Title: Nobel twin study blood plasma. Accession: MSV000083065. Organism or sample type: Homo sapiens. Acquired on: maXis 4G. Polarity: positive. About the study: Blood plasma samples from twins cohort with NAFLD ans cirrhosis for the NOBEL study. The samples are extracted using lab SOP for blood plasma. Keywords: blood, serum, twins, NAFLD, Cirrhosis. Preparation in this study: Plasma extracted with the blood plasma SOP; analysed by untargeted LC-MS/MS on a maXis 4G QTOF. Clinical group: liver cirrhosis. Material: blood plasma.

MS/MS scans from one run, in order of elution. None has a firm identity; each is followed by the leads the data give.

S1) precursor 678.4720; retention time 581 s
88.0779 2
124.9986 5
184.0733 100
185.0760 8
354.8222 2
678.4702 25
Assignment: C35H69NO9P+; most likely C35H69NO9P as [M]+. No structure assigned. A better scan would help confirm this. (p = 0.74).
Peaks:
- 124.9986 C2H6O4P+
- 184.0733 C5H15NO4P+
- 678.4702 precursor

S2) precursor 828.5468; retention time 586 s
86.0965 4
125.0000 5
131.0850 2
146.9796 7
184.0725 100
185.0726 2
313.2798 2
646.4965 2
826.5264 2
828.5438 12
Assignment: Tentative composition C46H80NNaO8P+. A better scan would help confirm this. (p = 0.78).
Peaks:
- 86.0965 C5H12N+
- 828.5438 precursor

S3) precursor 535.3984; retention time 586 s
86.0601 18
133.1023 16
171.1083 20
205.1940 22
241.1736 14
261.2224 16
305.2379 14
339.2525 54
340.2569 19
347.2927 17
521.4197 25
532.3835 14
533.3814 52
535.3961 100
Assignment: Tentative composition C32H55O6+. A better scan would help confirm this. Some main peaks are unassigned, so the spectrum may be mixed.

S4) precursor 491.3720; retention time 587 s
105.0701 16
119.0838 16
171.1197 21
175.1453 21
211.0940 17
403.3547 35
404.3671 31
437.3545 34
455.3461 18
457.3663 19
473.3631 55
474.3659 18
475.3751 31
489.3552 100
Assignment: Ion formula C30H51O5+; adduct and structure open.

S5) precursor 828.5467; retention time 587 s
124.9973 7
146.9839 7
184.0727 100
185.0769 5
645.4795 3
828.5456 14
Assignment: Tentative composition C46H80NNaO8P+. A better scan would help confirm this. (p = 0.79).
Peaks:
- 146.9839 C4H4O4P+
- 828.5456 precursor

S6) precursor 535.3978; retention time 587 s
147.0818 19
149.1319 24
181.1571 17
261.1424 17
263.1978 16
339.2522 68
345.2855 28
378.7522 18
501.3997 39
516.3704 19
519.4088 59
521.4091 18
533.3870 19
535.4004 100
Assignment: Tentative composition C32H55O6+. A better scan would help confirm this.

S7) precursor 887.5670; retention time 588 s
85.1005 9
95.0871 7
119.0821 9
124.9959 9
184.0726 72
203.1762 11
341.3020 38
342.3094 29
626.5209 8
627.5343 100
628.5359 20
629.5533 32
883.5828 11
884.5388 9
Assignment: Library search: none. No formula scored well. By mass alone: 85.1005 C6H13+.

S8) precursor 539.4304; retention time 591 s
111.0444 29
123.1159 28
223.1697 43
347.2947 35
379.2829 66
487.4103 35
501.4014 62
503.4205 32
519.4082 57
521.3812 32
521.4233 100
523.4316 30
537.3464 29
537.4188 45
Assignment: Tentative composition C32H59O6+. A better scan would help confirm this.

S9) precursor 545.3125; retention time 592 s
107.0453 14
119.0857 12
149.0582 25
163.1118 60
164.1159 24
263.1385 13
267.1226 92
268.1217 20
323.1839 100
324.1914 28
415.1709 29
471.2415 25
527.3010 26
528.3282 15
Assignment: Ion formula C31H45O8+; adduct and structure open. A better scan would help confirm this. (p = 0.92).
Ranked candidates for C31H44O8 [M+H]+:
- CC(C)(C)c1cc(CCC(=O)OCC(CO)(CO)COC(=O)CCc2ccc(O)c(C(C)(C)C)c2)ccc1O (0.18)
- not listed (0.82)
Peaks:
- 119.0857 C9H11+
- 163.1118 C11H15O+
- 267.1226 C14H19O5+
- 323.1839 C18H27O5+
- 324.1914 C18H28O5+•
- 527.3010 C31H43O7+ (loss of H2O)

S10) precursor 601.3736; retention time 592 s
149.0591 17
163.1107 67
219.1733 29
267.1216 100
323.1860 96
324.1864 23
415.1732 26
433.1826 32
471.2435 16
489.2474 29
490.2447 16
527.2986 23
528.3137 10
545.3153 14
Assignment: Tentative composition C35H53O8+. (p = 0.55).
Ranked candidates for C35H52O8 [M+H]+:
- CC(C)(C)c1cc(CCC(=O)OCC(CO)(CO)COC(=O)CCc2cc(C(C)(C)C)c(O)c(C(C)(C)C)c2)ccc1O (in silico) (0.13)
- not listed (0.87)
Peaks:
- 149.0591 C9H9O2+
- 163.1107 C11H15O+
- 219.1733 C15H23O+
- 267.1216 C14H19O5+
- 415.1732 C23H27O7+ (loss of C12H26O)
- 489.2474 C27H37O8+ (loss of C8H16)
- 527.2986 C31H43O7+ (loss of C4H10O)

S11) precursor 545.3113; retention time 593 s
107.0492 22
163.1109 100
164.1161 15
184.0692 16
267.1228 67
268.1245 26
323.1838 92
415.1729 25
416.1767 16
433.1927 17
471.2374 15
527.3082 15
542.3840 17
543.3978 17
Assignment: Tentative composition C31H45O8+. (p = 0.86).
Ranked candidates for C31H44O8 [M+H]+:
- CC(C)(C)c1cc(CCC(=O)OCC(CO)(CO)COC(=O)CCc2ccc(O)c(C(C)(C)C)c2)ccc1O (0.22)
- 20-Methoxy-Fijianolide A, C=C1CC(C)CC2CC=CC(CC=CC(=O)OC3CC(OC3(C=CC3CC(C)=CCO3)OC)C(O)C(O)C1)O2 (0.05)
- fijianolide H, C=C1CC(C)CC2CC=CC(CC=CC(=O)OC3CC(OC3C=CC3CC(C)=CC(OC)O3)C(O)C(O)C1)O2 (0.03)
- not listed (0.70)
Peaks:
- 107.0492 C7H7O+
- 163.1109 C11H15O+
- 267.1228 C14H19O5+
- 323.1838 C18H27O5+
- 415.1729 C23H27O7+ (loss of C8H18O)
- 471.2374 C27H35O7+ (loss of C4H10O)

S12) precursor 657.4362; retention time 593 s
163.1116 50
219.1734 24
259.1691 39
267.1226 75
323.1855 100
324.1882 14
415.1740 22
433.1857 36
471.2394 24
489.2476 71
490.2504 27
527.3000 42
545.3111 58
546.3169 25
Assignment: Tentatively CC(C)(C)c1cc(CCC(=O)OCC(CO)(CO)COC(=O)CCc2cc(C(C)(C)C)c(O)c(C(C)(C)C)c2)cc(C(C)(C)C)c1O (C39H60O8, [M+H]+). (p = 0.59).
Ranked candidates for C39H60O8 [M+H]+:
- CC(C)(C)c1cc(CCC(=O)OCC(CO)(CO)COC(=O)CCc2cc(C(C)(C)C)c(O)c(C(C)(C)C)c2)cc(C(C)(C)C)c1O (0.59)
- CC(C)(C)c1cc(CCC(=O)OCC(C)(COC(=O)CCc2cc(C(C)(C)C)c(O)c(C(C)(C)C)c2)C(O)O)cc(C(C)(C)C)c1O (0.04)
- not listed (0.37)
Peaks:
- 163.1116 C11H15O+
- 219.1734 C15H23O+
- 259.1691 C17H23O2+
- 267.1226 C14H19O5+
- 323.1855 C18H27O5+
- 415.1740 C23H27O7+
- 433.1857 C23H29O8+
- 489.2476 C27H37O8+ (loss of C12H24)
- 527.3000 C31H43O7+ (loss of C8H18O)
- 545.3111 C31H45O8+ (loss of C8H16)

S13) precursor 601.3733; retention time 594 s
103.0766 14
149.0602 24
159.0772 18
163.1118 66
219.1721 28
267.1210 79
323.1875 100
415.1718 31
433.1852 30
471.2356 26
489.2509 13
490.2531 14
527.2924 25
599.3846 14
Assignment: Tentative composition C35H53O8+.

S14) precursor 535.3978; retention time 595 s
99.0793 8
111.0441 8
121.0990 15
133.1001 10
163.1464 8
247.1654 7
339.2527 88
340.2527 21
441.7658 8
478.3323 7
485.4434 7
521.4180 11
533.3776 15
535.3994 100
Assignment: Tentative composition C32H55O6+. A better scan would help confirm this. (p = 0.69).
Peaks:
- 99.0793 C6H11O+
- 111.0441 C6H7O2+
- 133.1001 C10H13+
- 339.2527 C20H35O4+ (loss of C12H20O2)
- 535.3994 precursor

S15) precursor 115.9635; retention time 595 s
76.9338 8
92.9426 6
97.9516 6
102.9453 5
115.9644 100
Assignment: Likely inorganic or metal-containing ion. (p = 0.80)
